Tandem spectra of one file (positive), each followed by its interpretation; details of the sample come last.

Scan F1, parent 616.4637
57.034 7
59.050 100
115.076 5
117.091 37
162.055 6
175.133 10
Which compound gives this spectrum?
[M+NH4]+ of C30H62O11, probably PPG (10), CC(O)COC(C)COC(C)COC(C)COC(C)COC(C)COC(C)COC(C)COC(C)COC(C)CO. Class: Organooxygen compounds. Estimated probability 0.85. Elutes at 277 s.
Possible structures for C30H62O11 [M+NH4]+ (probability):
PPG (10), CC(O)COC(C)COC(C)COC(C)COC(C)COC(C)COC(C)COC(C)COC(C)COC(C)CO (0.85)
CC(O)COC(C)COC(C)COC(C)COC(C)COCC(C)OCC(C)OCC(C)OCC(C)OCC(C)O (0.04)
not listed (0.11)
Annotated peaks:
m/z 175.133 C9H19O3+
m/z 162.055 C9H8NO2+
m/z 117.091 C6H13O2+
m/z 115.076 C6H11O2+
m/z 59.050 C3H7O+
m/z 57.034 C3H5O+

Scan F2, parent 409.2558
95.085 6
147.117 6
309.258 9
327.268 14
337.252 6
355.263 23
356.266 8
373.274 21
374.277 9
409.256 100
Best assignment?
Composition C21H38NaO6+; not identified further. This ion alone may not settle the call. Elutes at 271 s.

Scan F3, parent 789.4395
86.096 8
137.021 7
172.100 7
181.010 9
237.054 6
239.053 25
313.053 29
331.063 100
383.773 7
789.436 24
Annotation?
C41H66NaO13+; most likely C41H66O13 as [M+Na]+. No structure assigned. Estimated probability 0.77. Elutes at 269 s.
Annotated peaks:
m/z 789.436 precursor
m/z 331.063 C11H16NaO10+
m/z 313.053 C11H14NaO9+
m/z 239.053 C9H12NaO6+
m/z 237.054 C15H9O3+
m/z 181.010 C6H6NaO5+
m/z 137.021 C5H6NaO3+

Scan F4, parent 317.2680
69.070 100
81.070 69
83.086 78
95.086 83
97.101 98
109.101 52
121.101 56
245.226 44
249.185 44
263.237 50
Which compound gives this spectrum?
[M+H]+ of C18H36O4; probably 9,10-Dihydroxystearic acid, CCCCCCCCC(O)C(O)CCCCCCCC(=O)O or a near isomer. Class: Fatty Acyls. Estimated probability 0.82. Elutes at 269 s.
Annotated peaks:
m/z 263.237 C18H31O+ (3 H2O lost)
m/z 245.226 C18H29+ (H8O4 lost)
m/z 121.101 C9H13+
m/z 109.101 C8H13+
m/z 97.101 C7H13+
m/z 95.086 C7H11+
m/z 83.086 C6H11+
m/z 81.070 C6H9+
m/z 69.070 C5H9+

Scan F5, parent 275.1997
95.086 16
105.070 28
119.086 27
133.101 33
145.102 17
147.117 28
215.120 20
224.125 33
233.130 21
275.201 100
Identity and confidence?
Composition C18H27O2+; not identified further. Estimated probability 1.00. Elutes at 273 s.
Annotated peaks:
m/z 275.201 precursor
m/z 147.117 C11H15+
m/z 145.102 C11H13+
m/z 133.101 C10H13+
m/z 119.086 C9H11+
m/z 105.070 C8H9+
m/z 95.086 C7H11+

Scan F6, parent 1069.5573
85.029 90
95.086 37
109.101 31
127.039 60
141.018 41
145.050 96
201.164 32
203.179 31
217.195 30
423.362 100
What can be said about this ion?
[M+H]+ of C54H84O21; probably Soyasaponin bg, CC1=C(O)C(=O)CC(OC2CC(C)(C)CC3C4=CCC5C6(C)CCC(OC7OC(C(=O)O)C(O)C(O)C7OC7OC(CO)C(O)C(O)C7OC7OC(C)C(O)C(O)C7O)C(C)(CO)C6CCC5(C)C4(C)CCC23C)O1 or a near isomer. Estimated probability 0.90. Elutes at 276 s.
Possible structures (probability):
Soyasaponin bg, CC1=C(O)C(=O)CC(OC2CC(C)(C)CC3C4=CCC5C6(C)CCC(OC7OC(C(=O)O)C(O)C(O)C7OC7OC(CO)C(O)C(O)C7OC7OC(C)C(O)C(O)C7O)C(C)(CO)C6CCC5(C)C4(C)CCC23C)O1 as [M+H]+ (0.21)
Primulic acid, CC1OC(OC2C(OC3CCC4(C)C(CCC5(C)C4CC=C4C6CC(C)(C)CCC6(CO)C(O)CC45C)C3(C)C)OC(C(=O)O)C(OC3OC(COC4OC(CO)C(O)C(O)C4O)C(O)C(O)C3O)C2O)C(O)C(O)C1O as [M+H-2H2O]+ (0.03)
not listed (0.76)
Annotated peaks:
m/z 423.362 C30H47O+
m/z 217.195 C16H25+
m/z 203.179 C15H23+
m/z 201.164 C15H21+
m/z 145.050 C6H9O4+
m/z 141.018 C6H5O4+
m/z 127.039 C6H7O3+
m/z 109.101 C8H13+
m/z 95.086 C7H11+
m/z 85.029 C4H5O2+

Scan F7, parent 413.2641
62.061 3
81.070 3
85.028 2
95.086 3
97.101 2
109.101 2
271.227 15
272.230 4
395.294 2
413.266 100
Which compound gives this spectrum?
Best ion formula, uncertain: C24H38NaO4+. A better scan would help confirm this. Estimated probability 0.80. Elutes at 271 s.
Possible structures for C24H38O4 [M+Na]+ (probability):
12-Ketolithocholic acid, CC(CCC(=O)O)C1CCC2C3CCC4CC(O)CCC4(C)C3CC(=O)C12C (0.13)
3a,7k-chenodeoxy-cholic-acid, CC(CCC(=O)O)C1CCC2C3C(=O)CC4CC(O)CCC4(C)C3CCC12C (0.06)
CC(CCC(=O)O)C1CCC2C3CC(=O)C4CC(O)CCC4(C)C3CCC12C (0.04)
not listed (0.77)
Annotated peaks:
m/z 413.266 precursor
m/z 271.227 C16H31O3+
m/z 109.101 C8H13+
m/z 97.101 C7H13+
m/z 95.086 C7H11+
m/z 85.028 C4H5O2+
m/z 81.070 C6H9+

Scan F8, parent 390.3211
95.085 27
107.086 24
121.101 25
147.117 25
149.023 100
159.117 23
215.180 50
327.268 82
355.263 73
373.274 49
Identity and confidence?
Composition C21H44NO5+; not identified further. A better scan would help confirm this. Elutes at 268 s.

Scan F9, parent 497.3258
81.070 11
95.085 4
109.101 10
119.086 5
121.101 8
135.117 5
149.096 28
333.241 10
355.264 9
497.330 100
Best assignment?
Best ion formula, uncertain: C31H45O5+. Estimated probability 0.57. Elutes at 270 s.
Possible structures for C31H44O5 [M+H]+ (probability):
CC1(C(=O)O)CCC2(C)CCC3(C)C(=CC(=O)C4C5(C)CC=C(C(=O)O)C(C)(C)C5CCC43C)C2C1 (0.14)
not listed (0.86)
Annotated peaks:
m/z 497.330 precursor
m/z 355.264 C24H35O2+
m/z 333.241 C21H33O3+
m/z 149.096 C10H13O+
m/z 135.117 C10H15+
m/z 121.101 C9H13+
m/z 119.086 C9H11+
m/z 109.101 C8H13+
m/z 95.085 C7H11+
m/z 81.070 C6H9+

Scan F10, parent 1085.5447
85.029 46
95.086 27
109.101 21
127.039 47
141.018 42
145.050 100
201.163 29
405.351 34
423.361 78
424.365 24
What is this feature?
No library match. No formula scored well. Fragments with one fitting formula: 109.101 C8H13+, 95.086 C7H11+, 85.029 C4H5O2+. Elutes at 273 s.

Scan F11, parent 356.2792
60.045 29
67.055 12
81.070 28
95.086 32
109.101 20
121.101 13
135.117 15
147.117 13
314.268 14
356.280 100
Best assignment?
C20H38NO4+; most likely C20H37NO4 as [M+H]+. No structure assigned. Estimated probability 0.75. Elutes at 278 s.
Annotated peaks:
m/z 356.280 precursor
m/z 314.268 C18H36NO3+ (C2H2O lost)
m/z 147.117 C11H15+
m/z 135.117 C10H15+
m/z 121.101 C9H13+
m/z 109.101 C8H13+
m/z 95.086 C7H11+
m/z 81.070 C6H9+
m/z 67.055 C5H7+
m/z 60.045 C2H6NO+

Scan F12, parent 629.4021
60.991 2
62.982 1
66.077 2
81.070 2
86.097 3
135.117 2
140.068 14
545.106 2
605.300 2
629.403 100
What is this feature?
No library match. No formula scored well. Fragments with one fitting formula: 135.117 C10H15+, 86.097 C5H12N+, 81.070 C6H9+. Elutes at 268 s.

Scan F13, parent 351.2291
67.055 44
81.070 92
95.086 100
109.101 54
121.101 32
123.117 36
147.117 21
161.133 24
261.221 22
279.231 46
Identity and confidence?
Best ion formula, uncertain: C24H31O2+. May be an in-source fragment. Estimated probability 0.76. Elutes at 277 s.
Annotated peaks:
m/z 161.133 C12H17+
m/z 147.117 C11H15+
m/z 123.117 C9H15+
m/z 121.101 C9H13+
m/z 109.101 C8H13+
m/z 95.086 C7H11+
m/z 81.070 C6H9+
m/z 67.055 C5H7+

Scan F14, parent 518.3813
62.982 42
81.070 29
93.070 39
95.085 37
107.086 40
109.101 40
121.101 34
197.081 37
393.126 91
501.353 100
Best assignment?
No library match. No formula scored well. Fragments with one fitting formula: 121.101 C9H13+, 109.101 C8H13+, 107.086 C8H11+, 95.085 C7H11+, 93.070 C7H9+, 81.070 C6H9+. Elutes at 275 s.

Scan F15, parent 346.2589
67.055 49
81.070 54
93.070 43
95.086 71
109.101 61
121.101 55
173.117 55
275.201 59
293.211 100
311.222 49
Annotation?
Tentatively the lipid FA 18:2;O3 (C18H32O5, [M+NH4]+). Estimated probability 0.67. Elutes at 272 s.
Annotated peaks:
m/z 311.222 C18H31O4+ (H2O + NH3 lost)
m/z 293.211 C18H29O3+ (2 H2O + NH3 lost)
m/z 275.201 C18H27O2+ (H9NO3 lost)
m/z 173.117 C9H17O3+
m/z 121.101 C9H13+
m/z 109.101 C8H13+
m/z 95.086 C7H11+
m/z 93.070 C7H9+
m/z 81.070 C6H9+
m/z 67.055 C5H7+

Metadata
Source: Mus musculus
Instrument: Q Exactive
Preparation in this study: C18 reversed-phase UHPLC with Thermo Q Exactive, positive polarity LC-MS/MS.
Study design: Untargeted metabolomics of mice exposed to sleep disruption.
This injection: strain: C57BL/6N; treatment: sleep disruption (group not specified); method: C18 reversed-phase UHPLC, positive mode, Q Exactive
Project: ONR MouseStudy
